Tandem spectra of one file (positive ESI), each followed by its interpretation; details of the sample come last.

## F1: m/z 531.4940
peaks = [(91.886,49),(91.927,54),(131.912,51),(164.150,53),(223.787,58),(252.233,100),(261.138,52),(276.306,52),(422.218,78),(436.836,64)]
Ion formula probably C34H63N2O2+. A better scan would help confirm this. Retention time: 1609 s.

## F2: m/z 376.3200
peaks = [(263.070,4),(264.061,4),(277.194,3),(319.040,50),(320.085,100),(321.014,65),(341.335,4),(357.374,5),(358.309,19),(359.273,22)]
The ion is C22H43NNaO2+. This ion alone may not settle the call. Retention time: 1628 s.

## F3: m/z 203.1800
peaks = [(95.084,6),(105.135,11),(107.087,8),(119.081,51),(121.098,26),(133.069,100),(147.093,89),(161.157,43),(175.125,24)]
The ion is C15H23+. A better scan would help confirm this. Some main peaks are unassigned, so the spectrum may be mixed. Retention time: 1639 s.

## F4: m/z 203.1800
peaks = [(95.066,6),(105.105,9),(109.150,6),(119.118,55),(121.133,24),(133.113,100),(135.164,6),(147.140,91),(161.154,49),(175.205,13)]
The ion is C15H23+. A better scan would help confirm this. Some main peaks are unassigned, so the spectrum may be mixed. Retention time: 1640 s.

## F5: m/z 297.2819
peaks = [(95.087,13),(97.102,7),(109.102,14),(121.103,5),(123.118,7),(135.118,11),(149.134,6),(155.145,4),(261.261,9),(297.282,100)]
C19H37O2+; most likely C19H36O2 as [M+H]+. No structure assigned. Estimated probability 0.84. Retention time: 1644 s.
Assigned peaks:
  297.282 precursor
  261.261 C19H33+
  155.145 C10H19O+
  149.134 C11H17+
  135.118 C10H15+
  123.118 C9H15+
  121.103 C9H13+
  109.102 C8H13+
  97.102 C7H13+
  95.087 C7H11+

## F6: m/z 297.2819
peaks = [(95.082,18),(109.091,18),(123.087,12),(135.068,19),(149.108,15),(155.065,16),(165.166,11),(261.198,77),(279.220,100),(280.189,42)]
The ion is C19H37O2+. A better scan would help confirm this. Some main peaks are unassigned, so the spectrum may be mixed. Retention time: 1644 s.

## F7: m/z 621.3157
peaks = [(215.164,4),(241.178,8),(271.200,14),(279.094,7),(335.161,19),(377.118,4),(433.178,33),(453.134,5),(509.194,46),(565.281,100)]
C33H51O7P2+; most likely C33H50O7P2 as [M+H]+. No structure assigned. A better scan would help confirm this. Estimated probability 0.89. Retention time: 1647 s.
Assigned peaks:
  509.194 C25H35O7P2+
Ranked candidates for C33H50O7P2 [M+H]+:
  CC(C)(C)c1ccc(OP2OCC3(CO2)COP(=O)(Oc2ccc(C(C)(C)C)cc2C(C)(C)C)OC3)c(C(C)(C)C)c1 0.29
  CC(C)(C)c1ccc(OP2(=O)OCC3(CO2)COP(=O)(c2ccc(C(C)(C)C)cc2C(C)(C)C)OC3)c(C(C)(C)C)c1 (in silico) 0.03
  something else 0.68

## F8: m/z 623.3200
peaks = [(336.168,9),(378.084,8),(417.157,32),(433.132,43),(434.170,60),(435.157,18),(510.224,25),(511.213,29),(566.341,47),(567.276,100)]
Ion formula probably C33H51O7P2+. The selected precursor is its M+2 isotope peak. Estimated probability 0.50. Retention time: 1672 s.

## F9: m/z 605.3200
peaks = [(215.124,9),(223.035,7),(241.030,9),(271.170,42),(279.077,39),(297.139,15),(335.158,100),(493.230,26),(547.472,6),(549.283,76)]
The ion is C33H51O6P2+. A better scan would help confirm this. Retention time: 1700 s.

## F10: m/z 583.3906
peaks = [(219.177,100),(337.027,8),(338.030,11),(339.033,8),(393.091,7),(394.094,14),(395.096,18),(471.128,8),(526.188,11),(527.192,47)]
Ion formula probably C33H51N4O5+. This ion alone may not settle the call. Retention time: 1771 s.

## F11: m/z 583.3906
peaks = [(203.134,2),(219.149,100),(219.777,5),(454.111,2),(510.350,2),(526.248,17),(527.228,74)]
Ion formula probably C33H51N4O5+. This ion alone may not settle the call. Estimated probability 0.57. Retention time: 1771 s.
Assigned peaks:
  219.149 C8H19N4O3+

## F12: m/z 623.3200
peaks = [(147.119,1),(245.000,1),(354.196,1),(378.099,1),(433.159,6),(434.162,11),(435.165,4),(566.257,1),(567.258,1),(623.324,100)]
C33H51O7P2+; most likely C33H50O7P2 as [M+H]+. No structure assigned. The selected precursor is its M+2 isotope peak. Estimated probability 0.83. Retention time: 1771 s.

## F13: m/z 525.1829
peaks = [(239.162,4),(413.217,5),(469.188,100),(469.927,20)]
Ion formula probably C25H35O8P2+. A better scan would help confirm this. Retention time: 1786 s.

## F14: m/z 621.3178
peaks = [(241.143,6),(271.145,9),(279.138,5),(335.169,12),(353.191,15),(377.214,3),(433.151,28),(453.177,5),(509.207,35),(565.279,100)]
The ion is C33H51O7P2+. A better scan would help confirm this. Retention time: 1832 s.

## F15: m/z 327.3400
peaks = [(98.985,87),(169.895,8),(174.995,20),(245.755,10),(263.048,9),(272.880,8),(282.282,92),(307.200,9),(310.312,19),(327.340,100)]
Ion formula probably C20H43N2O+. A better scan would help confirm this. Retention time: 1853 s.

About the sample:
Source: Mus musculus
Acquired on: LTQ Orbitrap Velos
Preparation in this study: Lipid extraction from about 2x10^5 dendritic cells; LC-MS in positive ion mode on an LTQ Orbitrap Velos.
Treatment: untreated
Method: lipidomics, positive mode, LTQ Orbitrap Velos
Material: dendritic cells
Time: 0 h
Data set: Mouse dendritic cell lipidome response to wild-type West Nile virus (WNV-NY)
